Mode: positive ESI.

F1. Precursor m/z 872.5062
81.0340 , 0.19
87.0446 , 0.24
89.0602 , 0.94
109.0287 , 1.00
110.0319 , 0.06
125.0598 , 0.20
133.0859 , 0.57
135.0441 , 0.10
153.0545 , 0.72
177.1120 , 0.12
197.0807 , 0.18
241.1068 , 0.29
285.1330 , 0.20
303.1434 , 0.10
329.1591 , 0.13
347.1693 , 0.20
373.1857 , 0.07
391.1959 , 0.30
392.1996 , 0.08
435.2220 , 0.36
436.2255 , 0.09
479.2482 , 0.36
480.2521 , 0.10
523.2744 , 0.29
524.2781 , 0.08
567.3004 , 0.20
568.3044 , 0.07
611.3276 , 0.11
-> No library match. No confident formula. By mass alone: 133.0859 C6H13O3+, 125.0598 C7H9O2+, 109.0287 C6H5O2+, 89.0602 C4H9O2+, 87.0446 C4H7O2+, 81.0340 C5H5O+. RT 2.6 min.

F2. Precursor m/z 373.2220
81.0704 , 0.05 C6H9+
85.0289 , 0.06 C4H5O2+
95.0859 , 0.16 C7H11+
107.0857 , 0.11 C8H11+
109.0650 , 0.05 C7H9O+
109.1014 , 0.71 C8H13+
110.1047 , 0.07
119.0857 , 0.37 C9H11+
120.0890 , 0.04
121.1013 , 0.11 C9H13+
123.0805 , 0.10 C8H11O+
123.1169 , 0.05 C9H15+
133.1011 , 0.24 C10H13+
134.1045 , 0.09
135.1168 , 1.00 C10H15+
136.1201 , 0.12
137.0597 , 0.06 C8H9O2+
137.0960 , 0.16 C9H13O+
138.0992 , 0.04
149.1324 , 0.08 C11H17+
151.1116 , 0.05 C10H15O+
151.1480 , 0.09 C11H19+
175.1480 , 0.53 C13H19+
176.1513 , 0.09
193.1586 , 0.69 C13H21O+
194.1619 , 0.12
211.1692 , 0.50 C13H23O2+
212.1726 , 0.09
-> Likely formula C19H32O7 ([M+H]+, ion C19H33O7+). Class: Fatty Acyls. Estimated probability 0.98. RT 2.6 min.
Possible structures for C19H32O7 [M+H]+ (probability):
- 12% CC1=CC(=O)CC(C)(C)C1CCC(C)OC1OC(CO)C(O)C(O)C1O
- 88% other

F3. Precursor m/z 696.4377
87.0446 , 0.17 C4H7O2+
88.0480 , 0.01
89.0602 , 1.00 C4H9O2+
90.0635 , 0.04
107.0707 , 0.02
117.0911 , 0.02
131.0703 , 0.05 C6H11O3+
133.0860 , 0.65 C6H13O3+
134.0892 , 0.05
175.0964 , 0.03
177.1120 , 0.18 C8H17O4+
178.1152 , 0.02
181.0497 , 0.02
221.1382 , 0.03
283.1757 , 0.01
447.3471 , 0.01
679.4128 , 0.03
680.4179 , 0.01
696.4344 , 0.01 precursor
-> Likely HO-PEG15-OH, OCCOCCOCCOCCOCCOCCOCCOCCOCCOCCOCCOCCOCCOCCOCCO (C30H62O16, [M+NH4]+). Class: Organooxygen compounds. Estimated probability 0.89. RT 2.6 min.
Possible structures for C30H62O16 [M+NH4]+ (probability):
- 89% HO-PEG15-OH, OCCOCCOCCOCCOCCOCCOCCOCCOCCOCCOCCOCCOCCOCCOCCO
- 11% other

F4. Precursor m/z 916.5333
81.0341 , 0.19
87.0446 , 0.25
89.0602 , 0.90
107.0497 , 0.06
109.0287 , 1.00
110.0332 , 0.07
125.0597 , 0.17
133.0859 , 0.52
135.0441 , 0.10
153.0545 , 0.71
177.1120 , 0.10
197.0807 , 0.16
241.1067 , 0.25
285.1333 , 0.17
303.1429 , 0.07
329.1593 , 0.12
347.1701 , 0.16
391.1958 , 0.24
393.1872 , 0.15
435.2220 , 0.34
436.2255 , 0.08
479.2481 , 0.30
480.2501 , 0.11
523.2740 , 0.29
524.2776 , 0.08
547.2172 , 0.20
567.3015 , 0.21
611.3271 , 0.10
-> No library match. No confident formula. By mass alone: 133.0859 C6H13O3+, 125.0597 C7H9O2+, 109.0287 C6H5O2+, 107.0497 C7H7O+, 89.0602 C4H9O2+, 87.0446 C4H7O2+, 81.0341 C5H5O+. RT 2.7 min.

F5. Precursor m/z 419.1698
107.0494 , 0.09 C7H7O+
145.0646 , 0.07 C10H9O+
159.0802 , 0.07 C11H11O+
167.0701 , 0.50 C9H11O3+
168.0734 , 0.06
173.0595 , 0.20 C11H9O2+
187.0750 , 0.06 C12H11O2+
190.0622 , 0.05
205.0857 , 0.28 C12H13O3+
206.0889 , 0.05
217.0856 , 0.26 C13H13O3+
218.0892 , 0.05
247.0961 , 0.13 C14H15O4+
263.1060 , 0.04
269.0802 , 0.06 C16H13O4+
291.1007 , 0.07
315.0857 , 0.62 C17H15O6+
316.0893 , 0.13
323.1266 , 0.06
330.1093 , 1.00 C18H18O6+•
331.1130 , 0.28
343.1170 , 0.09 C19H19O6+ (loss of C3H8O2)
351.1221 , 0.09 C21H19O5+ (loss of CH8O3)
352.1275 , 0.05
369.1321 , 0.04
383.1483 , 0.14 C22H23O6+ (loss of 2 H2O)
384.1517 , 0.04
401.1587 , 0.05 C22H25O7+ (loss of H2O)
-> Likely syringaresinol, COc1cc(C2OCC3C(c4cc(OC)c(O)c(OC)c4)OCC23)cc(OC)c1O or a close isomer (C22H26O8, [M+H]+). Estimated probability 0.80. RT 2.7 min.
Possible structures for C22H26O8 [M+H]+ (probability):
- 43% syringaresinol, COc1cc(C2OCC3C(c4cc(OC)c(O)c(OC)c4)OCC23)cc(OC)c1O
- 57% other

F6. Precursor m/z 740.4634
87.0446 , 0.19 C4H7O2+
89.0602 , 1.00 C4H9O2+
90.0634 , 0.05
107.0708 , 0.02
109.0286 , 0.01
113.0597 , 0.01
117.0911 , 0.02
131.0703 , 0.06 C6H11O3+
133.0859 , 0.64 C6H13O3+
134.0892 , 0.05
153.0545 , 0.01
175.0960 , 0.04
177.1119 , 0.17 C8H17O4+
178.1155 , 0.02
181.0497 , 0.01
221.1385 , 0.03
283.1749 , 0.01
447.3457 , 0.02
723.4357 , 0.02
724.4316 , 0.01
-> Likely HO-PEG16-OH, OCCOCCOCCOCCOCCOCCOCCOCCOCCOCCOCCOCCOCCOCCOCCOCCO (C32H66O17, [M+NH4]+). Class: Organooxygen compounds. Estimated probability 0.84. RT 2.7 min.
Possible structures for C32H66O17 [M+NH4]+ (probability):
- 84% HO-PEG16-OH, OCCOCCOCCOCCOCCOCCOCCOCCOCCOCCOCCOCCOCCOCCOCCOCCO
- 16% other

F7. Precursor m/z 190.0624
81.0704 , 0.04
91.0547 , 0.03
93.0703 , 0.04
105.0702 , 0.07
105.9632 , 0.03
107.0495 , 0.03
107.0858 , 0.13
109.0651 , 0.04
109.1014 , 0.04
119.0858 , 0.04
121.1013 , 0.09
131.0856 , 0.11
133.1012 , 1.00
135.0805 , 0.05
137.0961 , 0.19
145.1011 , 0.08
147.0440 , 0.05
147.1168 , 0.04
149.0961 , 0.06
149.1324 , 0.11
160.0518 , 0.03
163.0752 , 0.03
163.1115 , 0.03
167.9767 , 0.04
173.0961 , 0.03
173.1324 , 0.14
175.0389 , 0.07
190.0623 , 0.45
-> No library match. No confident formula. By mass alone: 107.0858 C8H11+. RT 2.7 min.

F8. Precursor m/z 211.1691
81.0704 , 0.14 C6H9+
83.0497 , 0.11 C5H7O+
83.0860 , 0.07 C6H11+
93.0703 , 0.09 C7H9+
95.0859 , 0.32 C7H11+
99.0808 , 0.05 C6H11O+
105.0701 , 0.06 C8H9+
107.0858 , 0.22 C8H11+
109.0650 , 0.12 C7H9O+
109.1014 , 1.00 C8H13+
110.1047 , 0.11
119.0857 , 0.27
121.0286 , 0.08
121.1013 , 0.13 C9H13+ (loss of C4H10O2)
123.0805 , 0.15 C8H11O+ (loss of C5H12O)
123.1169 , 0.10 C9H15+ (loss of C4H8O2)
133.1012 , 0.23 C10H13+ (loss of C3H10O2)
135.1168 , 0.88 C10H15+ (loss of C3H8O2)
136.1201 , 0.12
137.0960 , 0.20 C9H13O+ (loss of C4H10O)
149.1324 , 0.07 C11H17+ (loss of C2H6O2)
151.1117 , 0.11 C10H15O+ (loss of C3H8O)
151.1480 , 0.16 C11H19+ (loss of C2H4O2)
167.0701 , 0.48
168.0734 , 0.06
175.1480 , 0.31 C13H19+ (loss of 2 H2O)
176.1513 , 0.06
193.1586 , 0.24 C13H21O+ (loss of H2O)
-> Likely formula C13H22O2 ([M+H]+, ion C13H23O2+). Estimated probability 0.82. RT 2.7 min.

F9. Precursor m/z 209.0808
81.0704 , 0.12 C6H9+
93.0702 , 0.18 C7H9+
95.0859 , 0.23 C7H11+
103.0545 , 0.21 C8H7+
107.0857 , 0.21 C8H11+
109.0650 , 0.12 C7H9O+
109.1014 , 0.71 C8H13+ (loss of C3O4)
119.0856 , 0.20 C9H11+ (loss of C2H2O4)
121.0285 , 0.13 C7H5O2+ (loss of C4H8O2)
121.0649 , 0.35 C8H9O+ (loss of C3H4O3)
121.1012 , 0.14 C9H13+ (loss of C2O4)
123.0805 , 0.15 C8H11O+ (loss of C3H2O3)
131.0491 , 0.21 C9H7O+ (loss of C2H6O3)
133.1011 , 0.37
135.1167 , 0.63
137.0959 , 0.28 C9H13O+ (loss of C2O3)
145.0282 , 0.38 C9H5O2+ (loss of C2H8O2)
149.0596 , 0.54 C9H9O2+ (loss of C2H4O2)
151.1116 , 0.15
153.0544 , 0.15 C8H9O3+ (loss of C3H4O)
167.0700 , 0.42 C9H11O3+ (loss of C2H2O)
175.1479 , 0.22
177.0544 , 1.00 C10H9O3+ (loss of CH4O)
178.0577 , 0.15
181.0856 , 0.15 C10H13O3+ (loss of CO)
191.0700 , 0.53 C11H11O3+ (loss of H2O)
193.1584 , 0.17
209.0805 , 0.76 precursor
-> [M+H]+ of C11H12O4; best candidate, uncertain: Sinapaldehyde, COc1cc(C=CC=O)cc(OC)c1O. Estimated probability 0.53. RT 2.7 min.
Possible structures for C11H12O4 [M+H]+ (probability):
- 53% Sinapaldehyde, COc1cc(C=CC=O)cc(OC)c1O
- 47% other

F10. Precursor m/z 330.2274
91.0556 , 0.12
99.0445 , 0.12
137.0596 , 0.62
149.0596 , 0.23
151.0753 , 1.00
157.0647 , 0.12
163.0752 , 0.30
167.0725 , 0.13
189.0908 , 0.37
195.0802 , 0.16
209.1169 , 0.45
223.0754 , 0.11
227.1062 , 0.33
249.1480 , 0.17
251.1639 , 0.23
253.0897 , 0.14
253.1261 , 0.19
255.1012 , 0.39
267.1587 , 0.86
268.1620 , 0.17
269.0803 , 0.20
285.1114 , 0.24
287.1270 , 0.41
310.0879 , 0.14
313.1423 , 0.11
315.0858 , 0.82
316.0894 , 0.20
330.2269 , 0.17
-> Likely formula C17H28O5 ([M+NH4]+, ion C17H32NO5+). RT 2.8 min.

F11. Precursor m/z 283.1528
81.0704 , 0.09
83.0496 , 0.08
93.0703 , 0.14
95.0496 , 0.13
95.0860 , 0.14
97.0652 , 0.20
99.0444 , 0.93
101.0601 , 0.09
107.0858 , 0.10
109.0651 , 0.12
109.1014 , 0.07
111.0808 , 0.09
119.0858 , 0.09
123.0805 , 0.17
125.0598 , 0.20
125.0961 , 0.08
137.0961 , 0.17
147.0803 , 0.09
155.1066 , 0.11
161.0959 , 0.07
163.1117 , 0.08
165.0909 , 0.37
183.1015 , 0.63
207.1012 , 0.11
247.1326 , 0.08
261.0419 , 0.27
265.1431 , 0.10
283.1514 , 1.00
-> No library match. Ranked ion formulas (unconfirmed): C15H23O5+ 0.82. If C15H23O5+: peaks explained: 265.1431 C15H21O4+, 247.1326 C15H19O3+, 207.1012 C12H15O3+, 183.1015 C10H15O3+, 165.0909 C10H13O2+, 163.1117 C11H15O+, 161.0959 C11H13O+, 155.1066 C9H15O2+, 147.0803 C10H11O+, 137.0961 C9H13O+, 125.0961 C8H13O+, 125.0598 C7H9O2+, 123.0805 C8H11O+, 119.0858 C9H11+, 111.0808 C7H11O+, 109.1014 C8H13+, 109.0651 C7H9O+, 107.0858 C8H11+, 101.0601 C5H9O2+, 99.0444 C5H7O2+, 97.0652 C6H9O+, 95.0860 C7H11+, 95.0496 C6H7O+, 93.0703 C7H9+, 83.0496 C5H7O+, 81.0704 C6H9+. Precursor loses H2O to 265.1431, C6H10O4 to 137.0961. RT 2.8 min.

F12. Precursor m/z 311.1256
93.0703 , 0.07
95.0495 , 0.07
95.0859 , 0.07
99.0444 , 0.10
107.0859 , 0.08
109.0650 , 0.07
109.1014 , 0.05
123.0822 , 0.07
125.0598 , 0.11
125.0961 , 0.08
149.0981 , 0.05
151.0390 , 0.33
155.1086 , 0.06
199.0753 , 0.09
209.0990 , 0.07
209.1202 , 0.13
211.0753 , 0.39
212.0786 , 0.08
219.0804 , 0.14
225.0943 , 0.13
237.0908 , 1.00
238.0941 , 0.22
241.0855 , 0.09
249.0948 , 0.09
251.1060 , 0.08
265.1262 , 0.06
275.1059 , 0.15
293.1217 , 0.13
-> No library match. No confident formula. Precursor loses 2 H2O to 275.1059. By mass alone: 125.0961 C8H13O+, 125.0598 C7H9O2+, 109.1014 C8H13+, 109.0650 C7H9O+, 107.0859 C8H11+, 99.0444 C5H7O2+, 95.0859 C7H11+, 95.0495 C6H7O+, 93.0703 C7H9+. RT 2.8 min.

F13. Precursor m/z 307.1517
85.0653 , 0.03 C5H9O+
93.0703 , 0.03 C7H9+
95.0495 , 0.03 C6H7O+
95.0870 , 0.03
97.0653 , 0.02 C6H9O+
99.0444 , 0.06 C5H7O2+
107.0858 , 0.04 C8H11+
109.0650 , 0.05 C7H9O+
119.0858 , 0.03 C9H11+
121.1013 , 0.03 C9H13+
123.0805 , 0.04 C8H11O+
125.0962 , 0.04 C8H13O+
127.0755 , 0.02 C7H11O2+
133.1011 , 0.02 C10H13+
135.0805 , 0.03 C9H11O+
145.1012 , 0.02 C11H13+
149.0981 , 0.03
161.0982 , 0.02
163.1116 , 0.03 C11H15O+
181.0493 , 0.03 C9H9O4+
205.1222 , 0.02 C13H17O2+
211.0752 , 0.05
227.0624 , 0.03
245.0695 , 0.12
263.0839 , 0.07
263.1090 , 0.02
289.1463 , 0.04
307.1512 , 1.00 precursor
-> Likely formula C15H24O5 ([M+Na]+, ion C15H24NaO5+). Estimated probability 0.75. RT 2.8 min.

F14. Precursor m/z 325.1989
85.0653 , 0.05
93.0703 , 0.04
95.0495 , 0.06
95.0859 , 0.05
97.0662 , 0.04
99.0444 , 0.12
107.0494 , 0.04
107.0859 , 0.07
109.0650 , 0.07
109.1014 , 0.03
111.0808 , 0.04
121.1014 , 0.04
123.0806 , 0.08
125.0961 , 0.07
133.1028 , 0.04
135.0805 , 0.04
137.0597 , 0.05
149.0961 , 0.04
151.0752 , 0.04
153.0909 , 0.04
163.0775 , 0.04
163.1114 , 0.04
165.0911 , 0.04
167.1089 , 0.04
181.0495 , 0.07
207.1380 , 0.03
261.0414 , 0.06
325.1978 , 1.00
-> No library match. No confident formula. By mass alone: 149.0961 C10H13O+, 125.0961 C8H13O+, 123.0806 C8H11O+, 121.1014 C9H13+, 111.0808 C7H11O+, 109.1014 C8H13+, 109.0650 C7H9O+, 107.0859 C8H11+, 107.0494 C7H7O+, 99.0444 C5H7O2+, 95.0859 C7H11+, 95.0495 C6H7O+, 93.0703 C7H9+, 85.0653 C5H9O+. RT 2.8 min.

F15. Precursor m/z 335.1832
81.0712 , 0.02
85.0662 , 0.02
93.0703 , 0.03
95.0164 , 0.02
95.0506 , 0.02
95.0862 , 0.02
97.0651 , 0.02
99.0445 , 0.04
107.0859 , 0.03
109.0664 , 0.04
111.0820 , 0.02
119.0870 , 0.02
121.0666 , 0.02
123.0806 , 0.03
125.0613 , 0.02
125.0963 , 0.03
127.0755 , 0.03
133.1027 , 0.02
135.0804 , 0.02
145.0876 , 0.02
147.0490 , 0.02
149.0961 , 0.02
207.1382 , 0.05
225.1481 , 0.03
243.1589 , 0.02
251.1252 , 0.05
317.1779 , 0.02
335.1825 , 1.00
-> Tentative composition C17H28NaO5+. This scan alone may not settle the call. RT 2.8 min.

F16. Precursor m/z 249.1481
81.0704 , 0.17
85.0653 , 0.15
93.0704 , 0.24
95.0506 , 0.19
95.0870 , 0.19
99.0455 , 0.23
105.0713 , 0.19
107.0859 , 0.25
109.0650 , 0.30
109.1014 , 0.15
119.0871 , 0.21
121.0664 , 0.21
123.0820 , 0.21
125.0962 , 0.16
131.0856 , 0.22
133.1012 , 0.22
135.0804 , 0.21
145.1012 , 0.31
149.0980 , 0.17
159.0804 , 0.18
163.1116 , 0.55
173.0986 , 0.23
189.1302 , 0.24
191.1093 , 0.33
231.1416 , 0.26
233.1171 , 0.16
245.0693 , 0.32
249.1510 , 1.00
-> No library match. No confident formula. By mass alone: 145.1012 C11H13+, 135.0804 C9H11O+, 133.1012 C10H13+, 131.0856 C10H11+, 125.0962 C8H13O+, 109.1014 C8H13+, 109.0650 C7H9O+, 107.0859 C8H11+, 93.0704 C7H9+, 85.0653 C5H9O+, 81.0704 C6H9+. RT 2.8 min.

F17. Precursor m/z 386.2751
87.0446 , 0.03
87.0809 , 0.18 C5H11O+
89.0602 , 1.00 C4H9O2+
90.0634 , 0.05
99.0445 , 0.02
111.0805 , 0.02
117.0912 , 0.05 C6H13O2+
123.0442 , 0.04
123.0804 , 0.02
131.1067 , 0.33 C7H15O2+
132.1098 , 0.03
133.0859 , 0.48 C6H13O3+
134.0892 , 0.04
137.0958 , 0.03
147.0445 , 0.02
151.0387 , 0.05 C8H7O3+
161.0960 , 0.03
165.0907 , 0.04 C10H13O2+
175.1328 , 0.14 C9H19O3+
176.1361 , 0.02
177.1120 , 0.14 C8H17O4+
207.1014 , 0.04
221.1363 , 0.02
235.0961 , 0.07
272.1502 , 0.11
327.2009 , 0.04
369.2479 , 0.25 C17H37O8+ (loss of NH3)
370.2515 , 0.06
-> [M+NH4]+ of C17H36O8; best candidate, uncertain: CCCOCCOCCOCCOCCOCCOCCOCCO. Class: Organooxygen compounds. Estimated probability 0.61. RT 2.8 min.
Possible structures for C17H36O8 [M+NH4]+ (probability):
- 61% CCCOCCOCCOCCOCCOCCOCCOCCO
- 6% CC(C)OCCOCCOCCOCCOCCOCCOCCO
- 33% other

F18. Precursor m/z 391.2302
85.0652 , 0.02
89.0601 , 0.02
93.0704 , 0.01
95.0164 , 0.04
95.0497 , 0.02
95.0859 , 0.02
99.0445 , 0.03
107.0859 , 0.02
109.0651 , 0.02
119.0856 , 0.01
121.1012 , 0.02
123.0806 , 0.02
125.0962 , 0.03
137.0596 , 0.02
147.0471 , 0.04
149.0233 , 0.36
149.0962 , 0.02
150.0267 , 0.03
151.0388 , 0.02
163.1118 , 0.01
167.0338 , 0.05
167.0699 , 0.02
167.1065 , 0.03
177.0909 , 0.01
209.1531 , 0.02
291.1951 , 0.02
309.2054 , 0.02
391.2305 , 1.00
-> Tentative composition C17H36NaO8+. This ion alone may not settle the call. RT 2.8 min.

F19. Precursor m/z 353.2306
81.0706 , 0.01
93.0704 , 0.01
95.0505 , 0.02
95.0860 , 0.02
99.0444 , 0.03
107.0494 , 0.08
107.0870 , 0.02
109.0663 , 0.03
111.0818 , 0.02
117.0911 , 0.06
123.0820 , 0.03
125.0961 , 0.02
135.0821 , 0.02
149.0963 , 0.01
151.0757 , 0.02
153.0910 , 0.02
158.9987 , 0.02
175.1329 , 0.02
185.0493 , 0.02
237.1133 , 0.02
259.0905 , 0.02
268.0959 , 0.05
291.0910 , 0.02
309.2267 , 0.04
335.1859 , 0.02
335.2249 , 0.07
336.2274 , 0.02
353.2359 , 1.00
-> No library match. No confident formula. By mass alone: 149.0963 C10H13O+, 125.0961 C8H13O+, 117.0911 C6H13O2+, 107.0494 C7H7O+, 99.0444 C5H7O2+, 95.0860 C7H11+, 93.0704 C7H9+, 81.0706 C6H9+. RT 2.9 min.

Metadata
Source: Homo sapiens
Mass spectrometer: Q Exactive
Preparation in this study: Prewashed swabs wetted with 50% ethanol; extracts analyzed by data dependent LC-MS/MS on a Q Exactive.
Material: skin and surface swab
Extract: 50% ethanol swab
Study: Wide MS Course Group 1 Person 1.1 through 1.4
